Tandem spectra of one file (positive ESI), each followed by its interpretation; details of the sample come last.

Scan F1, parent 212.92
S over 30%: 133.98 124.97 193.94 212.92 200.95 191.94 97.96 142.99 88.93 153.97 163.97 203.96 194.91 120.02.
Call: Likely inorganic or metal-containing ion. tR 49.2 min.

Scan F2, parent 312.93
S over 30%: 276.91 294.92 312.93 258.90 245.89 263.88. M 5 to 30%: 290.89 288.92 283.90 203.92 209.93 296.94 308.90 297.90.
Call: Likely inorganic or metal-containing ion. tR 49.3 min.

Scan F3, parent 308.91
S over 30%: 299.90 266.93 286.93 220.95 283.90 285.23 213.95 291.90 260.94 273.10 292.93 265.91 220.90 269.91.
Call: Likely inorganic or metal-containing ion. tR 49.3 min.

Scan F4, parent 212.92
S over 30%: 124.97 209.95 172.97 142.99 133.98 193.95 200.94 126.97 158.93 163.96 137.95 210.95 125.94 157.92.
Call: Likely inorganic or metal-containing ion. tR 49.4 min.

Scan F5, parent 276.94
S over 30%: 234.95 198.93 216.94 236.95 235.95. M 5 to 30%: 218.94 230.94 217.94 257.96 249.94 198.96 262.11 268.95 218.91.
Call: Likely inorganic or metal-containing ion. tR 49.4 min.

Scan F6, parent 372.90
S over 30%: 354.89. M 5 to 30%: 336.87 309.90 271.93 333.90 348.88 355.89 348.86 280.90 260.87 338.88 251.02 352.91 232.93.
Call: Likely inorganic or metal-containing ion. tR 49.4 min.

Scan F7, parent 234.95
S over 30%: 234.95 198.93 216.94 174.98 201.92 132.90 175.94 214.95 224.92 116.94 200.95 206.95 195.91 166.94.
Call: Likely inorganic or metal-containing ion. tR 49.6 min.

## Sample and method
Instrument: maXis
Material: plant feed
Dose: 10 mg per 100 uL
Run type: medium control
Title: Autism MIA mouse model 20140808
